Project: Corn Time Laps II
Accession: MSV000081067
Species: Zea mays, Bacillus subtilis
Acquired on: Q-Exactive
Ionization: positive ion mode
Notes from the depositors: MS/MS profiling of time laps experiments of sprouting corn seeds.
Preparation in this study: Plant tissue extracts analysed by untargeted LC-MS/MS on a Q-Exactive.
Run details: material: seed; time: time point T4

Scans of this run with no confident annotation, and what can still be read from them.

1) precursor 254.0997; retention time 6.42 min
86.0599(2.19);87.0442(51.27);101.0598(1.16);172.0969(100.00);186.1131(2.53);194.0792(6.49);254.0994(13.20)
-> [M+Na]+ of C10H17NO5; best candidate, uncertain: 2-[acetyl(2-acetyloxyethyl)amino]ethyl acetate, CC(=O)OCCN(CCOC(C)=O)C(C)=O. Class: Carboxylic acids and derivatives. Confidence 0.65.
Structure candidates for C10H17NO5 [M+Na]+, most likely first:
- 2-[acetyl(2-acetyloxyethyl)amino]ethyl acetate, CC(=O)OCCN(CCOC(C)=O)C(C)=O, p=0.65
- not listed, p=0.35
Assigned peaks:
- m/z 254.0994 precursor
- m/z 194.0792 C8H13NNaO3+ (C2H4O2 lost)
- m/z 172.0969 C8H14NO3+ (C2H3NaO2 lost)
- m/z 87.0442 C4H7O2+ (C6H10NNaO3 lost)

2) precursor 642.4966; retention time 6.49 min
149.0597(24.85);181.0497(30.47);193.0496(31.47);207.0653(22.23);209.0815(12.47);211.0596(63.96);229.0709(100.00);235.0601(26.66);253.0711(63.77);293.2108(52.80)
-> Ion C36H68NO8+, likely [M+NH4]+ of C36H64O8; structure open. A better scan would help confirm this. Confidence 0.71.
Assigned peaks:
- m/z 293.2108 C18H29O3+
- m/z 253.0711 C12H13O6+
- m/z 235.0601 C12H11O5+
- m/z 229.0709 C10H13O6+
- m/z 211.0596 C10H11O5+
- m/z 209.0815 C11H13O4+
- m/z 207.0653 C11H11O4+
- m/z 193.0496 C10H9O4+
- m/z 181.0497 C9H9O4+
- m/z 149.0597 C9H9O2+

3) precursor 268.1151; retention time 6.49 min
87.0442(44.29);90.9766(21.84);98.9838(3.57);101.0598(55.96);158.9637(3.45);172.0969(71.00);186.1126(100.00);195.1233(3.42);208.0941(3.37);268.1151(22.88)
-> Ion C11H19NNaO5+, likely [M+Na]+ of C11H19NO5; structure open. Another ion of the same compound would help confirm this. Confidence 0.75.
Assigned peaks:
- m/z 268.1151 precursor
- m/z 186.1126 C9H16NO3+ (C2H3NaO2 lost)
- m/z 172.0969 C8H14NO3+ (C3H5NaO2 lost)
- m/z 101.0598 C5H9O2+ (C6H10NNaO3 lost)
- m/z 87.0442 C4H7O2+ (C7H12NNaO3 lost)

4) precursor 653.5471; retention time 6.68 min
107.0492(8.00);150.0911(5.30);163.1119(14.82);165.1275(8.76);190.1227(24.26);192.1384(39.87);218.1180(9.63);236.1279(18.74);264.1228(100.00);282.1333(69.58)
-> Formula candidates: C38H73N2O6+ (97% of fragment height).

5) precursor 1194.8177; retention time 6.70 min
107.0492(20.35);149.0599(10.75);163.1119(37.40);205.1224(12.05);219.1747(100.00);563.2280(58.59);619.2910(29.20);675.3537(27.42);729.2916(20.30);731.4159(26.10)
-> [M+NH4]+ of C73H108O12, probably Antioxidant 1010, CC(C)(C)c1cc(CCC(=O)OCC(COC(=O)CCc2cc(C(C)(C)C)c(O)c(C(C)(C)C)c2)(COC(=O)CCc2cc(C(C)(C)C)c(O)c(C(C)(C)C)c2)COC(=O)CCc2cc(C(C)(C)C)c(O)c(C(C)(C)C)c2)cc(C(C)(C)C)c1O. Confidence 0.85.
Structure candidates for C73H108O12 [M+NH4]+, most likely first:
- Antioxidant 1010, CC(C)(C)c1cc(CCC(=O)OCC(COC(=O)CCc2cc(C(C)(C)C)c(O)c(C(C)(C)C)c2)(COC(=O)CCc2cc(C(C)(C)C)c(O)c(C(C)(C)C)c2)COC(=O)CCc2cc(C(C)(C)C)c(O)c(C(C)(C)C)c2)cc(C(C)(C)C)c1O, p=0.85
- not listed, p=0.15
Assigned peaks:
- m/z 731.4159 C44H59O9+
- m/z 729.2916 C41H45O12+
- m/z 675.3537 C40H51O9+
- m/z 219.1747 C15H23O+ (*Cc1cc(C(C)(C)C)c(O)c(C(C)(C)C)c1)
- m/z 205.1224 C13H17O2+
- m/z 163.1119 C11H15O+
- m/z 149.0599 C9H9O2+
- m/z 107.0492 C7H7O+ hydroxybenzyl

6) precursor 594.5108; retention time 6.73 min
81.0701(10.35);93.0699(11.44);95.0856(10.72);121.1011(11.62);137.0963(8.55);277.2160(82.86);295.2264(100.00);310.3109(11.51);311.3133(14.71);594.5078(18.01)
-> Ion C36H68NO5+, likely [M+NH4]+ of C36H64O5; structure open. Confidence 0.89.
Assigned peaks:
- m/z 594.5078 precursor
- m/z 310.3109 C20H40NO+
- m/z 295.2264 C18H31O3+
- m/z 277.2160 C18H29O2+
- m/z 137.0963 C9H13O+
- m/z 121.1011 C9H13+
- m/z 95.0856 C7H11+
- m/z 93.0699 C7H9+
- m/z 81.0701 C6H9+

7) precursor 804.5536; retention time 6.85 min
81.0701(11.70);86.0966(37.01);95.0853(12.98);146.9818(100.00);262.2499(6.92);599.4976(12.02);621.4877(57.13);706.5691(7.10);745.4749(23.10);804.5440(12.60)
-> A weak lead: PC 36:4, C44H80NO8P, [M+Na]+. Confidence 0.57.
Assigned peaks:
- m/z 804.5440 precursor
- m/z 745.4749 C41H71NaO8P+ (C3H9N lost)
- m/z 262.2499 C16H33NNa+
- m/z 146.9818 C2H5NaO4P+
- m/z 95.0853 C7H11+
- m/z 86.0966 C5H12N+
- m/z 81.0701 C6H9+

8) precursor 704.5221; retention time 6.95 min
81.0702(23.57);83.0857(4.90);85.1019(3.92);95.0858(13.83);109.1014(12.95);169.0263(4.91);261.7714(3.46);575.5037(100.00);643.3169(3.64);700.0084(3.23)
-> [M+NH4]+ of C38H71O8P; a weak lead is CCCCCC=CCC=CCCCCCCCC(=O)OC(COC(=O)CCCCCCCCCCCCCCC)COP(=O)(O)OC or something close to it. Class: Glycerophospholipids. Confidence 0.53.
Structure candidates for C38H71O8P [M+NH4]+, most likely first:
- CCCCCC=CCC=CCCCCCCCC(=O)OC(COC(=O)CCCCCCCCCCCCCCC)COP(=O)(O)OC, p=0.53
- CCCCCC=CCC=CCCCCCCCC(=O)OCC(COP(=O)(O)OC)OC(=O)CCCCCCCCCCCCCCC (in silico), p=0.04
- CCCCCC=CCCCCCCCC(=O)OCC(COP(=O)(O)OC)OC(=O)CCCCCCCC=CCCCCCCCCC, p=0.03
- not listed, p=0.40
Assigned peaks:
- m/z 575.5037 C37H67O4+ (CH8NO4P lost)
- m/z 169.0263 C4H10O5P+
- m/z 109.1014 C8H13+
- m/z 95.0858 C7H11+
- m/z 83.0857 C6H11+
- m/z 81.0702 C6H9+

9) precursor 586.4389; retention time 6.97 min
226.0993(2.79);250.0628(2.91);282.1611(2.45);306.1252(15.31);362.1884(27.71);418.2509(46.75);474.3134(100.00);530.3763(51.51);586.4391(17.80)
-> Ion C36H61NO3P+, likely [M+H]+ of C36H60NO3P; structure open. Class: Benzene and substituted derivatives. Confidence 0.82.
Structure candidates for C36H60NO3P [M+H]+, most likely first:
- CCCCN(CCCC)P(=O)(Oc1ccc(C(C)(C)C)cc1C(C)(C)C)Oc1ccc(C(C)(C)C)cc1C(C)(C)C (in silico), p=0.11
- CC(C)(C)c1cc(C(C)(C)C)c(OP(N)(=O)Oc2c(C(C)(C)C)cc(C(C)(C)C)cc2C(C)(C)C)c(C(C)(C)C)c1 (in silico), p=0.03
- not listed, p=0.86
Assigned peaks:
- m/z 586.4391 precursor
- m/z 530.3763 C32H53NO3P+ (C4H8 lost)
- m/z 474.3134 C28H45NO3P+ (C8H16 lost)
- m/z 418.2509 C24H37NO3P+ (C12H24 lost)
- m/z 362.1884 C20H29NO3P+
- m/z 306.1252 C16H21NO3P+

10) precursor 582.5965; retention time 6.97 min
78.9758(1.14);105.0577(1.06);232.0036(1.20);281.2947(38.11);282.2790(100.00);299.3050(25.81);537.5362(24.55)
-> [M+NH4]+ of C36H72N2O2; a weak lead is N-[2-(hexadecanoylamino)ethyl]octadecanamide, CCCCCCCCCCCCCCCCCC(=O)NCCNC(=O)CCCCCCCCCCCCCCC or something close to it. Confidence 0.65.
Structure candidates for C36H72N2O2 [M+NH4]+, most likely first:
- N-[2-(hexadecanoylamino)ethyl]octadecanamide, CCCCCCCCCCCCCCCCCC(=O)NCCNC(=O)CCCCCCCCCCCCCCC, p=0.65
- not listed, p=0.35
Assigned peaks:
- m/z 537.5362 C34H69N2O2+ (C2H7N lost)
- m/z 299.3050 C18H39N2O+
- m/z 282.2790 C18H36NO+
- m/z 281.2947 C18H37N2+

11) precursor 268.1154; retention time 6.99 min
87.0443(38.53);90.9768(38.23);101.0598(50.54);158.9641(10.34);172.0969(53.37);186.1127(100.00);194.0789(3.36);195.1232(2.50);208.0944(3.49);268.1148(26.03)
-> Ion C11H19NNaO5+, likely [M+Na]+ of C11H19NO5; structure open. Class: Carboxylic acids and derivatives. Another ion of the same compound would help confirm this. Confidence 0.81.
Assigned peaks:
- m/z 268.1148 precursor
- m/z 186.1127 C9H16NO3+ (C2H3NaO2 lost)
- m/z 172.0969 C8H14NO3+ (C3H5NaO2 lost)
- m/z 101.0598 C5H9O2+ (C6H10NNaO3 lost)
- m/z 87.0443 C4H7O2+ (C7H12NNaO3 lost)

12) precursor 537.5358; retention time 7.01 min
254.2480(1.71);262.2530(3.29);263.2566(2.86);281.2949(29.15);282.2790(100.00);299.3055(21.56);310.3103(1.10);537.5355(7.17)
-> Likely N-[2-(hexadecanoylamino)ethyl]hexadecanamide, CCCCCCCCCCCCCCCC(=O)NCCNC(=O)CCCCCCCCCCCCCCC or a close isomer (C34H68N2O2, [M+H]+). Class: Fatty Acyls. Confidence 0.73.
Structure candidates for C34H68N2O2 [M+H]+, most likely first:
- N-[2-(hexadecanoylamino)ethyl]hexadecanamide, CCCCCCCCCCCCCCCC(=O)NCCNC(=O)CCCCCCCCCCCCCCC, p=0.73
- 2-hexyl-N-[2-(2-hexyldecanoylamino)ethyl]decanamide, CCCCCCCCC(CCCCCC)C(=O)NCCNC(=O)C(CCCCCC)CCCCCCCC, p=0.04
- not listed, p=0.23
Assigned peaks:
- m/z 537.5355 precursor
- m/z 299.3055 C18H39N2O+
- m/z 282.2790 C18H36NO+
- m/z 281.2949 C18H37N2+

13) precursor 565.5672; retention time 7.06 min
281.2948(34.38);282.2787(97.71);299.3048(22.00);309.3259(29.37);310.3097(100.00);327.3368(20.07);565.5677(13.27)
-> Likely N-[2-(hexadecanoylamino)ethyl]octadecanamide, CCCCCCCCCCCCCCCCCC(=O)NCCNC(=O)CCCCCCCCCCCCCCC or a close isomer (C36H72N2O2, [M+H]+). Class: Fatty Acyls. Confidence 0.73.
Structure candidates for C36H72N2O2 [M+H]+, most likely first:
- N-[2-(hexadecanoylamino)ethyl]octadecanamide, CCCCCCCCCCCCCCCCCC(=O)NCCNC(=O)CCCCCCCCCCCCCCC, p=0.73
- not listed, p=0.27
Assigned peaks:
- m/z 565.5677 precursor
- m/z 327.3368 C20H43N2O+
- m/z 310.3097 C20H40NO+
- m/z 309.3259 C20H41N2+
- m/z 299.3048 C18H39N2O+
- m/z 282.2787 C18H36NO+
- m/z 281.2948 C18H37N2+

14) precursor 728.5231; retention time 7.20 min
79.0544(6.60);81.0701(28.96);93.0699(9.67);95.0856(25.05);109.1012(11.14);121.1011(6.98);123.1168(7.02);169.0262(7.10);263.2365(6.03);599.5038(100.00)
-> Likely CCCCCC=CCC=CCCCCCCCC(=O)OCC(COP(=O)(O)OC)OC(=O)CCCCCCCC=CCC=CCCCCC or a close isomer (C40H71O8P, [M+NH4]+). Class: Glycerophospholipids. Confidence 0.74.
Structure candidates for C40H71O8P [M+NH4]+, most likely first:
- CCCCCC=CCC=CCCCCCCCC(=O)OCC(COP(=O)(O)OC)OC(=O)CCCCCCCC=CCC=CCCCCC, p=0.74
- CCC=CCC=CCC=CCCCCCCCCCC(=O)OC(COC(=O)CCCCCCCC=CCCCCCC)COP(=O)(O)OC, p=0.03
- not listed, p=0.23
Assigned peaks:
- m/z 599.5038 C39H67O4+ (CH8NO4P lost)
- m/z 263.2365 C18H31O+
- m/z 169.0262 C4H10O5P+
- m/z 123.1168 C9H15+
- m/z 121.1011 C9H13+
- m/z 109.1012 C8H13+
- m/z 95.0856 C7H11+
- m/z 93.0699 C7H9+
- m/z 81.0701 C6H9+
- m/z 79.0544 C6H7+

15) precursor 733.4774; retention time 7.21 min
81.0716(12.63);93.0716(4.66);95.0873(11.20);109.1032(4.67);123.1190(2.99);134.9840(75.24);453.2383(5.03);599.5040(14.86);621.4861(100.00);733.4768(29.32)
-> Ion formula probably C40H71NaO8P+.
